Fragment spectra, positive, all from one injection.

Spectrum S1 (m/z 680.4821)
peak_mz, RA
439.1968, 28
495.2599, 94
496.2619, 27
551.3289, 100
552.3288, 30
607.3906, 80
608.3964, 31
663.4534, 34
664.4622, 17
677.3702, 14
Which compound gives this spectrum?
[M+NH4]+ of C42H63O4P, probably Tris(2,4-di-tert-butylphenyl)phosphate, CC(C)(C)c1ccc(OP(=O)(Oc2ccc(C(C)(C)C)cc2C(C)(C)C)Oc2ccc(C(C)(C)C)cc2C(C)(C)C)c(C(C)(C)C)c1. (p = 0.79). Retention 6.7 min.
Possible structures for C42H63O4P [M+NH4]+ (probability): Tris(2,4-di-tert-butylphenyl)phosphate, CC(C)(C)c1ccc(OP(=O)(Oc2ccc(C(C)(C)C)cc2C(C)(C)C)Oc2ccc(C(C)(C)C)cc2C(C)(C)C)c(C(C)(C)C)c1, p=79%; not listed, p=21%
Peak formulas, by exact mass: 551.3289: C34H48O4P+; 607.3906: C38H56O4P+ loss of C4H11N; 663.4534: C42H64O4P+ loss of NH3; 664.4622: C42H65O4P+•

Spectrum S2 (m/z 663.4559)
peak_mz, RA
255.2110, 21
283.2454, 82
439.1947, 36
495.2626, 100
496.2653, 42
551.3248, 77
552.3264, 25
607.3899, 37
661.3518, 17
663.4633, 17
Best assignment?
Composition C42H64O4P+; not identified further. Retention 7.2 min.

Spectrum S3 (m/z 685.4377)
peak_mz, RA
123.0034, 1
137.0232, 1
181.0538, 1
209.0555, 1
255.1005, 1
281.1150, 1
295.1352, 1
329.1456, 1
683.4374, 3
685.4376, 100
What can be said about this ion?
Composition C42H63NaO4P+; not identified further. This ion alone may not settle the call. Retention 7.2 min.

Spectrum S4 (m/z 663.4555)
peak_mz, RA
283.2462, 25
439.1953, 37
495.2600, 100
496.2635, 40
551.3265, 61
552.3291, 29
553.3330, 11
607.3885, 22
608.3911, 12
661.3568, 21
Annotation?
Composition C42H64O4P+; not identified further. This scan alone may not settle the call. Some main peaks are unassigned, so the spectrum may be mixed. Retention 7.2 min.

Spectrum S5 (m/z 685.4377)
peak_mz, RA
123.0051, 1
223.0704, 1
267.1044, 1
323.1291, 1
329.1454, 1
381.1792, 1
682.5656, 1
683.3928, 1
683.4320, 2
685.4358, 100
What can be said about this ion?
Composition C42H63NaO4P+; not identified further. This ion alone may not settle the call. Retention 7.2 min.

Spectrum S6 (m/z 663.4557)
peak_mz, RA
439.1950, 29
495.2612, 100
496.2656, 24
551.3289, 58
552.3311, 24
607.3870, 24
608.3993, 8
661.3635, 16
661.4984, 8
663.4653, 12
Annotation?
Composition C42H64O4P+; not identified further. This scan alone may not settle the call. Retention 7.2 min.

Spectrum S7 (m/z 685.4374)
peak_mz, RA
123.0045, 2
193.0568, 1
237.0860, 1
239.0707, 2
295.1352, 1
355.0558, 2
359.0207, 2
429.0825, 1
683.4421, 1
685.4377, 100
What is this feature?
Composition C42H63NaO4P+; not identified further. This ion alone may not settle the call. Retention 7.3 min.

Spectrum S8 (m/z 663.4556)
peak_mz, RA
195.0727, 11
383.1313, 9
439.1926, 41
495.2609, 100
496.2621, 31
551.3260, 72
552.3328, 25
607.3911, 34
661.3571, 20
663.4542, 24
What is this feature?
Composition C42H64O4P+; not identified further. This scan alone may not settle the call. Retention 7.3 min.

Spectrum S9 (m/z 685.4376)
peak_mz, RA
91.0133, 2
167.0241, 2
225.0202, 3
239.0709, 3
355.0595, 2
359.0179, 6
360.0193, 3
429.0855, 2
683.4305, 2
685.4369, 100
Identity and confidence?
Composition C42H63NaO4P+; not identified further. This ion alone may not settle the call. Retention 7.3 min.

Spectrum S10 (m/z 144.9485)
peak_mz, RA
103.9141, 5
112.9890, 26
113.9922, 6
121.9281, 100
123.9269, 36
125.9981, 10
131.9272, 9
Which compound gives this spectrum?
Reads as inorganic or metal-containing ion. (p = 0.80). Retention 7.8 min.

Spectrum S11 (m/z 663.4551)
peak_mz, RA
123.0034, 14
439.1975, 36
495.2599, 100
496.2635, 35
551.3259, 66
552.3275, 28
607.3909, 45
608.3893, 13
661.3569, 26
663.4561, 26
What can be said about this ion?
Composition C42H64O4P+; not identified further. Some main peaks are unassigned, so the spectrum may be mixed. Retention 7.8 min.

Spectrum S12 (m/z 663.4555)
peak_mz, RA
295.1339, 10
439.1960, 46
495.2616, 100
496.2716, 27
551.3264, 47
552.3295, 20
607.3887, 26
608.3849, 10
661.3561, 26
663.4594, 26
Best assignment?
Composition C42H64O4P+; not identified further. This scan alone may not settle the call. Retention 7.8 min.

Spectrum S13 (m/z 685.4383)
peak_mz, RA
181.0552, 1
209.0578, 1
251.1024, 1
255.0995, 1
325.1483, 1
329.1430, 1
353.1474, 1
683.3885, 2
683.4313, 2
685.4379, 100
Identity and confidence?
Composition C42H63NaO4P+; not identified further. This ion alone may not settle the call. Retention 7.9 min.

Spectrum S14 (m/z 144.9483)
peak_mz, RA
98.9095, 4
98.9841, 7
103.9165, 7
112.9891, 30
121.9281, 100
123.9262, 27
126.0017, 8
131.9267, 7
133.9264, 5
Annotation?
Reads as inorganic or metal-containing ion. (p = 0.80). Retention 7.9 min.

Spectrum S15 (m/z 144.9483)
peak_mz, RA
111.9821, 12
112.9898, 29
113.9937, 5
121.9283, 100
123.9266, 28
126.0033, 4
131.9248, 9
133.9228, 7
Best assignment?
Reads as inorganic or metal-containing ion. (p = 0.80). Retention 8.0 min.

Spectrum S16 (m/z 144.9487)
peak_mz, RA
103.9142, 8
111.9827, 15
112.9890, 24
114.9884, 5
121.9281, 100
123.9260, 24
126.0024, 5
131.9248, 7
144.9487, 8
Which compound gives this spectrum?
Reads as inorganic or metal-containing ion. (p = 0.80). Retention 8.1 min.

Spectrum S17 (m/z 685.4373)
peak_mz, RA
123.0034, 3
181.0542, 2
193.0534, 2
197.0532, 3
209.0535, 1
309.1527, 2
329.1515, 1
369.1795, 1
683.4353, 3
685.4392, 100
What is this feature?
Composition C42H63NaO4P+; not identified further. This ion alone may not settle the call. Retention 8.4 min.

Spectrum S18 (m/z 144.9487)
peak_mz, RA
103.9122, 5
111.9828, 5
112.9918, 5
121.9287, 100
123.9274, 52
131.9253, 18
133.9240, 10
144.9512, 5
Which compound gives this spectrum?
Reads as inorganic or metal-containing ion. (p = 0.80). Retention 8.7 min.

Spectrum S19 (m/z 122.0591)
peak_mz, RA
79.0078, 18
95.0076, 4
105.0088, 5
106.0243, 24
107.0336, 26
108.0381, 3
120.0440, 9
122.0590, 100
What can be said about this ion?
Low-mass fragments fit 120.0440 C7H6NO+. Retention 8.7 min.

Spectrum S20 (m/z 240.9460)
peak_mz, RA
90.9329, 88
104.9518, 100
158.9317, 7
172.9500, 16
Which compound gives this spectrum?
Reads as inorganic or metal-containing ion. (p = 0.80). Retention 8.8 min.

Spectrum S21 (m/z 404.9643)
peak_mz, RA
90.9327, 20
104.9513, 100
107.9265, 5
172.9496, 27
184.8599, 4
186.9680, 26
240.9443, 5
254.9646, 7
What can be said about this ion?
Reads as inorganic or metal-containing ion. (p = 0.80). Retention 8.9 min.

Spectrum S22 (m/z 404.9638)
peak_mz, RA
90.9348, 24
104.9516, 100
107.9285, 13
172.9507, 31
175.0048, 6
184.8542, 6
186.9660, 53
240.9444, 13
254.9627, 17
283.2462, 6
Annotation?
Reads as inorganic or metal-containing ion. (p = 0.80). Retention 8.9 min.

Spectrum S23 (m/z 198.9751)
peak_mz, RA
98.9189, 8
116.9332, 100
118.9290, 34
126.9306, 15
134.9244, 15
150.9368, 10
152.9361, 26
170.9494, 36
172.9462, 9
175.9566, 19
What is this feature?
Reads as inorganic or metal-containing ion. (p = 0.80). Retention 9.0 min.

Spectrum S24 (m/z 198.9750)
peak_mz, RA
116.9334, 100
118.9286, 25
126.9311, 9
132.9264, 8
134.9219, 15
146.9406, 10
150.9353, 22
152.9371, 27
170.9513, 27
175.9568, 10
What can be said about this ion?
Reads as inorganic or metal-containing ion. (p = 0.80). Retention 9.0 min.

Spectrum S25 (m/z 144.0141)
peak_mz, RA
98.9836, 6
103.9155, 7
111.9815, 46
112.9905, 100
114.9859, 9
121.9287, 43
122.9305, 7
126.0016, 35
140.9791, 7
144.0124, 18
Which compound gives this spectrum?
Reads as inorganic or metal-containing ion. This scan alone may not settle the call. (p = 0.78). Retention 9.1 min.

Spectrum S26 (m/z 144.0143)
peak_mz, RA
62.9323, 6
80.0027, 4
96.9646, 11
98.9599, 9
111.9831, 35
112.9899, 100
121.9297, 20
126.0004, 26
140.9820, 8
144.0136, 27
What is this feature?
Reads as inorganic or metal-containing ion. (p = 0.80). Retention 9.1 min.

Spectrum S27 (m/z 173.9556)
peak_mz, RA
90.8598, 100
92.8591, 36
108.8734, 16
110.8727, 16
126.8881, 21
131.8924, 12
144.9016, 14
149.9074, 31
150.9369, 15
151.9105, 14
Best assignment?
Reads as inorganic or metal-containing ion. (p = 0.80). Retention 9.1 min.

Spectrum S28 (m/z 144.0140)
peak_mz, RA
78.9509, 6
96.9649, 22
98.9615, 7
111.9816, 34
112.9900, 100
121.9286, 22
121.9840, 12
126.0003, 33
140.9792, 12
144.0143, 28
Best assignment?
Reads as inorganic or metal-containing ion. (p = 0.80). Retention 9.1 min.

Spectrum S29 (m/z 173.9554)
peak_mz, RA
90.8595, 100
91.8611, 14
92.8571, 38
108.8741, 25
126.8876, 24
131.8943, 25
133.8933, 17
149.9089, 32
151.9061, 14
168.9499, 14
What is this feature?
Reads as inorganic or metal-containing ion. (p = 0.80). Retention 9.1 min.

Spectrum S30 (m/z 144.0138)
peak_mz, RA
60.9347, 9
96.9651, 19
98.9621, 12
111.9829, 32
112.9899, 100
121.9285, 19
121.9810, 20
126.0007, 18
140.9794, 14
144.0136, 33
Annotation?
Reads as inorganic or metal-containing ion. (p = 0.80). Retention 9.2 min.

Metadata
Sample origin: Pseudo-nitzschia multistriata
Instrument: impact HD
Sample: extract: methanol; C18 solid phase extraction; material: culture supernatant (exometabolome)
Study: Pseudo-nitzschia multistriata
